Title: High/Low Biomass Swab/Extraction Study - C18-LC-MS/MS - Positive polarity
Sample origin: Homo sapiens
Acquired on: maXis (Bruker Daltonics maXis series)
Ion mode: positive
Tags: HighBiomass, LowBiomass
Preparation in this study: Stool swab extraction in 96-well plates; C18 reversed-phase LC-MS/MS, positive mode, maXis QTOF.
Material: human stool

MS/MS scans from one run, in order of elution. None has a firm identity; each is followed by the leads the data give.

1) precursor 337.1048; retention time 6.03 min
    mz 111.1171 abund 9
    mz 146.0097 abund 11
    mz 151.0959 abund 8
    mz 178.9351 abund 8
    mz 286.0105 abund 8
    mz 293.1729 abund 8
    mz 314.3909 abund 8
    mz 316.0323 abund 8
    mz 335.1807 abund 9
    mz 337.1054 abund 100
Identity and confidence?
Best ion formula, uncertain: C18H18NaO5+. Another ion of the same compound would help confirm this.

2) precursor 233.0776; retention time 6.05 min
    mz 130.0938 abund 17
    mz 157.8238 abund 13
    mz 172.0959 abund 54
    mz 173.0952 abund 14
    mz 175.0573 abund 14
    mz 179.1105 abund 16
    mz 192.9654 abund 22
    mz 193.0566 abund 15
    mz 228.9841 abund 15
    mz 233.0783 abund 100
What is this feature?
Best ion formula, uncertain: C11H14NaO4+. Another ion of the same compound would help confirm this. Some main peaks are unassigned, so the spectrum may be mixed.

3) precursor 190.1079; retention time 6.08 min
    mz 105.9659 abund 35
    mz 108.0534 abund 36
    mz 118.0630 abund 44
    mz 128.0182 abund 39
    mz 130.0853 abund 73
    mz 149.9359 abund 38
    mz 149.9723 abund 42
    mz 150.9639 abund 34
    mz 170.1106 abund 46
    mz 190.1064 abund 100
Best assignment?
Best ion formula, uncertain: C8H16NO4+. A better scan would help confirm this. Some main peaks are unassigned, so the spectrum may be mixed.

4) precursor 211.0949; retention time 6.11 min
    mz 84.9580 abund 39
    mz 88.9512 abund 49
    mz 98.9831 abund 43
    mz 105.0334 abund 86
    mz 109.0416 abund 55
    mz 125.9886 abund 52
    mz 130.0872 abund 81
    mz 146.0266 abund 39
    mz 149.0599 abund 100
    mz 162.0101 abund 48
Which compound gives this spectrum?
Best ion formula, uncertain: C11H15O4+. A better scan would help confirm this. Some main peaks are unassigned, so the spectrum may be mixed.

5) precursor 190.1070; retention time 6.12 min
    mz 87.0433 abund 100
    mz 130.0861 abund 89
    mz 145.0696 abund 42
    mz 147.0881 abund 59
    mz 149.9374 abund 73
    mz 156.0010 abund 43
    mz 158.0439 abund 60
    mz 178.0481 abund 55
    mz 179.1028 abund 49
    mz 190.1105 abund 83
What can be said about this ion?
Neutral losses: C2H4O2 to 130.0861. By mass alone: 87.0433 C4H7O2+. No formula scored well. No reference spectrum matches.

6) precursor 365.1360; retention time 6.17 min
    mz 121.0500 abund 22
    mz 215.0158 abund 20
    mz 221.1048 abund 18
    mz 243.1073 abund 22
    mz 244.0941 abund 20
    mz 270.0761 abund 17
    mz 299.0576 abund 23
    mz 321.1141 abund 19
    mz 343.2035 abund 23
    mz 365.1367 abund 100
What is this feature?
Best ion formula, uncertain: C20H22NaO5+. Another ion of the same compound would help confirm this. Some main peaks are unassigned, so the spectrum may be mixed.

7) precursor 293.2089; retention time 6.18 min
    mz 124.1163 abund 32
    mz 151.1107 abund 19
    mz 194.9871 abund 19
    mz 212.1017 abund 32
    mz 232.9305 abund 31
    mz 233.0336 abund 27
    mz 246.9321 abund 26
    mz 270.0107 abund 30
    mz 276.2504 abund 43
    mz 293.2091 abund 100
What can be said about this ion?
The ion is C16H30NaO3+. Another ion of the same compound would help confirm this. Some main peaks are unassigned, so the spectrum may be mixed.

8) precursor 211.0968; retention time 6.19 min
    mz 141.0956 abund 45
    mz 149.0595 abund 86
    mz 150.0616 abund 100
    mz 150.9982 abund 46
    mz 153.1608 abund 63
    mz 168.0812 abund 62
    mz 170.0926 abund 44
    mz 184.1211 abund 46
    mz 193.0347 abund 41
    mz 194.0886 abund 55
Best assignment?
Best ion formula, uncertain: C11H15O4+. A better scan would help confirm this. Some main peaks are unassigned, so the spectrum may be mixed.

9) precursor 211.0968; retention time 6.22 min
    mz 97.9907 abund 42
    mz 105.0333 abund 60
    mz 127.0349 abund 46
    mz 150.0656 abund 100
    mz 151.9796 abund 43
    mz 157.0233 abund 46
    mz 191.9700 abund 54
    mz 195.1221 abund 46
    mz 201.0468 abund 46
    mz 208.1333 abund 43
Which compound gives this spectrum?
Best ion formula, uncertain: C11H15O4+. A better scan would help confirm this. Some main peaks are unassigned, so the spectrum may be mixed.

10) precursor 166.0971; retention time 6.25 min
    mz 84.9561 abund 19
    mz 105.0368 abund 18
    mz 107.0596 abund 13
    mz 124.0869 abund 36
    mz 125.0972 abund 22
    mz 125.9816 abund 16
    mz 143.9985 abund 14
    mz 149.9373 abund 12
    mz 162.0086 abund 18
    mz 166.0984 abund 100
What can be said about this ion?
Neutral losses: C2H2O to 124.0869. No formula scored well. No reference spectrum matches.

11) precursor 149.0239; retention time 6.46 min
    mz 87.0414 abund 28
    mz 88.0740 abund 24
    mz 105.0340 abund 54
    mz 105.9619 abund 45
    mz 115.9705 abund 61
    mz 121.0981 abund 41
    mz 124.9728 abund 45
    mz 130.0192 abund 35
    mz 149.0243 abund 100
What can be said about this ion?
Best ion formula, uncertain: C8H5O3+. A better scan would help confirm this.

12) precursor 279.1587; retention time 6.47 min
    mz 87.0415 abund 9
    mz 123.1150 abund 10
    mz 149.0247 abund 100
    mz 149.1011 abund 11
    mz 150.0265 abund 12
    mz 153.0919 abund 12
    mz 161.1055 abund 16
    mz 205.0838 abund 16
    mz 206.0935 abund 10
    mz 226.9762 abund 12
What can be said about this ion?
Tentatively Dibutyl phthalate, CCCCOC(=O)c1ccccc1C(=O)OCCCC or a related isomer (C16H22O4, [M+H]+). Confidence 0.52.
Ranked candidates for C16H22O4 [M+H]+: Dibutyl phthalate, CCCCOC(=O)c1ccccc1C(=O)OCCCC: 0.32 | Butyl isobutyl phthalate, CCCCOC(=O)c1ccccc1C(=O)OCC(C)C: 0.08 | Diisobutyl phthalate, CC(C)COC(=O)c1ccccc1C(=O)OCC(C)C: 0.03 | something else: 0.57
Peaks: 149.0247 C8H5O3+ | 153.0919 C9H13O2+

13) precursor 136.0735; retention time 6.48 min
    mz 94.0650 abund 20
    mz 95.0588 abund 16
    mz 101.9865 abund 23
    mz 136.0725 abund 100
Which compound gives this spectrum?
Best ion formula, uncertain: C6H11NNaO+. A better scan would help confirm this.

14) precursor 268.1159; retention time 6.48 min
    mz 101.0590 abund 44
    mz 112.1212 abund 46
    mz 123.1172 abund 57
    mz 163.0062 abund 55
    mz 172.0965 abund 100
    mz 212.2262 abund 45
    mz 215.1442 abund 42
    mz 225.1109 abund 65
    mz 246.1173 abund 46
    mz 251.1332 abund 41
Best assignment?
Neutral losses: HNCO to 225.1109. By mass alone: 123.1172 C9H15+. No formula scored well. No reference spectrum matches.

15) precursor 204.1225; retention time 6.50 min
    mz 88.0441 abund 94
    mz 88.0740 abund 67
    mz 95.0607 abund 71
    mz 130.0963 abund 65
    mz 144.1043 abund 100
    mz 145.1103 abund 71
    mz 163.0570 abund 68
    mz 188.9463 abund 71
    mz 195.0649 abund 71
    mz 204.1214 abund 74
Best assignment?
By mass alone: 95.0607 C5H7N2+. No formula scored well. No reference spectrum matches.

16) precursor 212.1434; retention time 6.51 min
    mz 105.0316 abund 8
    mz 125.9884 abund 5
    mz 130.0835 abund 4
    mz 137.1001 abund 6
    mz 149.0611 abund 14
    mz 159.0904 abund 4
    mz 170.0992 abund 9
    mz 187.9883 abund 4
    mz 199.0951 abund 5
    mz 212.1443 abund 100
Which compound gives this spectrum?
Best ion formula, uncertain: C15H18N+.

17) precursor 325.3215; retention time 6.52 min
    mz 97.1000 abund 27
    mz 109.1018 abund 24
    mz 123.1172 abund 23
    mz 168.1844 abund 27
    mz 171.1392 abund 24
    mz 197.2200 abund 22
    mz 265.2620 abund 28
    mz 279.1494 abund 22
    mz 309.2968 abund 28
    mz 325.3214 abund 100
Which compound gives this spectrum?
By mass alone: 123.1172 C9H15+, 109.1018 C8H13+, 97.1000 C7H13+. No formula scored well. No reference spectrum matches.

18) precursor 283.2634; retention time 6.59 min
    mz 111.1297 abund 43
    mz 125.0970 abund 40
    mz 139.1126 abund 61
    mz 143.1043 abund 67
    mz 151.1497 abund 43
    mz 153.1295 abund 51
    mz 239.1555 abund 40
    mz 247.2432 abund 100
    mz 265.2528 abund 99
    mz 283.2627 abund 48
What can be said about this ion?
The ion is C18H35O2+. Some main peaks are unassigned, so the spectrum may be mixed.

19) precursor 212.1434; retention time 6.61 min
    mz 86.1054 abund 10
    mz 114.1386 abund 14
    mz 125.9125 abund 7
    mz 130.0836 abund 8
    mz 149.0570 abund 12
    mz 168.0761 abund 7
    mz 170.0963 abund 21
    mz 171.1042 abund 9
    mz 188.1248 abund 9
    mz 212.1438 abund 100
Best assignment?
C15H18N+; most likely C15H17N as [M+H]+. No structure assigned.

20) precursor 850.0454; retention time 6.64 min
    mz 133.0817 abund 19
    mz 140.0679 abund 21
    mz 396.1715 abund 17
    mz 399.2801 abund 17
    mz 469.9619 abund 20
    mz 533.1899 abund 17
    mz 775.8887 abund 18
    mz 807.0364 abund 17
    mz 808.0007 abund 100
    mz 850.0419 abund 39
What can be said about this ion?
Neutral losses: C3H6 to 808.0007, HNCO to 807.0364. No formula scored well. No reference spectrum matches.

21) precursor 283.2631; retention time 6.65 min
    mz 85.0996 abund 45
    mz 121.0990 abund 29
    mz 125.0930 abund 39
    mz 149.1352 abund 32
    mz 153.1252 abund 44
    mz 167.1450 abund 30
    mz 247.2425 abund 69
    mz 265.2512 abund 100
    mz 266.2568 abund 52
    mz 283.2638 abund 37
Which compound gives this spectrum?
The ion is C18H35O2+. Some main peaks are unassigned, so the spectrum may be mixed.

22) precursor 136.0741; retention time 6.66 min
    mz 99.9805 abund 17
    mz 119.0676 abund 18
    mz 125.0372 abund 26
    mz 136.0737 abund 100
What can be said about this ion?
Best ion formula, uncertain: C6H11NNaO+. A better scan would help confirm this.

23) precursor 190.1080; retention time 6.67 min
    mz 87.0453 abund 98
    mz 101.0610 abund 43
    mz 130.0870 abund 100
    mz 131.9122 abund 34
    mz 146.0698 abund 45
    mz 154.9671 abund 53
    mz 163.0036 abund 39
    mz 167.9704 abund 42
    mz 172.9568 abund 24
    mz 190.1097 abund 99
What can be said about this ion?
Neutral losses: C2H4O2 to 130.0870. By mass alone: 101.0610 C5H9O2+, 87.0453 C4H7O2+. No formula scored well. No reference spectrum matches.

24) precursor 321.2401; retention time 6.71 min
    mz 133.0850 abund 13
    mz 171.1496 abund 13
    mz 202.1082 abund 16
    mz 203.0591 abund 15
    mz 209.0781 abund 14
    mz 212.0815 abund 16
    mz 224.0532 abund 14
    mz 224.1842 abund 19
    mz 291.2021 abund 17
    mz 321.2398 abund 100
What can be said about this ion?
Best ion formula, uncertain: C18H34NaO3+. Another ion of the same compound would help confirm this. Some main peaks are unassigned, so the spectrum may be mixed.

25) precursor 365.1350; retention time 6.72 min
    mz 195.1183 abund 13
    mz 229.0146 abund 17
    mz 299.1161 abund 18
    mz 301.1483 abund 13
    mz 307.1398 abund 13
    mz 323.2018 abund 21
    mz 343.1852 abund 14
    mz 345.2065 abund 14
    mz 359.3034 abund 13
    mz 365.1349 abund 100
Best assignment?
Best ion formula, uncertain: C20H22NaO5+. Another ion of the same compound would help confirm this.

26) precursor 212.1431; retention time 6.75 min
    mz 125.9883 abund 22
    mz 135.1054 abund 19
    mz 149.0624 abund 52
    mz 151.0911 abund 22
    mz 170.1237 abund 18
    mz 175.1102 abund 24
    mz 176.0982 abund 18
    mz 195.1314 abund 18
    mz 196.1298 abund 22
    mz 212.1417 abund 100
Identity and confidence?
Best ion formula, uncertain: C15H18N+. A better scan would help confirm this. Some main peaks are unassigned, so the spectrum may be mixed.

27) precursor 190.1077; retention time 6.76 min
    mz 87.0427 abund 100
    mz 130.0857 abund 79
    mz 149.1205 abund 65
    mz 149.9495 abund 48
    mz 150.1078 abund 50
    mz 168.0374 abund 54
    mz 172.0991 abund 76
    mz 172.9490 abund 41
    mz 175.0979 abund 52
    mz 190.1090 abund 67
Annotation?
Best ion formula, uncertain: C8H16NO4+.

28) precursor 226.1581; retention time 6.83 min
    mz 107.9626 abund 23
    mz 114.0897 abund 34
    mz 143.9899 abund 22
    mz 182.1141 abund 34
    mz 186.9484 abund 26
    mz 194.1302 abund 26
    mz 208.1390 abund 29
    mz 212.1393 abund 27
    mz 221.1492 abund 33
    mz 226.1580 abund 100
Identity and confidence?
Neutral losses: CH4O to 194.1302. No formula scored well. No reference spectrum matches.

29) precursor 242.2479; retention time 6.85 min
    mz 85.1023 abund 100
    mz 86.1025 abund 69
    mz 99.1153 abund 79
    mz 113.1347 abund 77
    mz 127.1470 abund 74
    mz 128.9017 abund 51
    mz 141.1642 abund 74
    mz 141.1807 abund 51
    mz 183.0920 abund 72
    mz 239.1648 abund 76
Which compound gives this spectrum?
Best ion formula, uncertain: C15H32NO+. Some main peaks are unassigned, so the spectrum may be mixed.

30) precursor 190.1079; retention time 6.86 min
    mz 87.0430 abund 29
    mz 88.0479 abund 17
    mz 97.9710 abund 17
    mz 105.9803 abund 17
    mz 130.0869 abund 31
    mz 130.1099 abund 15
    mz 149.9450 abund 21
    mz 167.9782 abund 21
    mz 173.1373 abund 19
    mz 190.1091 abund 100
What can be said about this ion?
Best ion formula, uncertain: C8H16NO4+.

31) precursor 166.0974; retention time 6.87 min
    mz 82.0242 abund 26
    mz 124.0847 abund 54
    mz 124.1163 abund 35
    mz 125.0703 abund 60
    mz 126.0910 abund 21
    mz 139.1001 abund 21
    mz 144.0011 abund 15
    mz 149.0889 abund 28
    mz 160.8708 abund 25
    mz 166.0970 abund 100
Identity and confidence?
Best ion formula, uncertain: C8H12N3O+. A better scan would help confirm this.

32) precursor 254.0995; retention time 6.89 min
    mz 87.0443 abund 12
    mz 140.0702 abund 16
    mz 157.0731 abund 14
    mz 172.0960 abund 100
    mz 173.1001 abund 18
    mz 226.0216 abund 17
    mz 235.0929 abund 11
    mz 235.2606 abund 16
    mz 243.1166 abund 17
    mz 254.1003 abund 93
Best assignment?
Best ion formula, uncertain: C10H17NNaO5+. Confidence 0.57.
Ranked candidates for C10H17NO5 [M+Na]+: 2-[acetyl(2-acetyloxyethyl)amino]ethyl acetate, CC(=O)OCCN(CCOC(C)=O)C(C)=O: 0.38 | something else: 0.62
Peaks: 87.0443 C4H7O2+ | 140.0702 C7H10NO2+ | 254.1003 C10H17NNaO5+ (precursor)

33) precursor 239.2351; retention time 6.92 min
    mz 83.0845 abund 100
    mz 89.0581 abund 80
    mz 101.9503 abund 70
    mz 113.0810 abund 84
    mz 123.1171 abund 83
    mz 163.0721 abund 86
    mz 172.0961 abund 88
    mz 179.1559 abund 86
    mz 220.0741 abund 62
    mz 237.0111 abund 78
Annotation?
By mass alone: 123.1171 C9H15+, 83.0845 C6H11+. No formula scored well. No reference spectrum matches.

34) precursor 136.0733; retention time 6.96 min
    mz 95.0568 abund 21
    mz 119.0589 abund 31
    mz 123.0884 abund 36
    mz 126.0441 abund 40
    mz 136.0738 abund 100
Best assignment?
Best ion formula, uncertain: C6H11NNaO+. Another ion of the same compound would help confirm this.
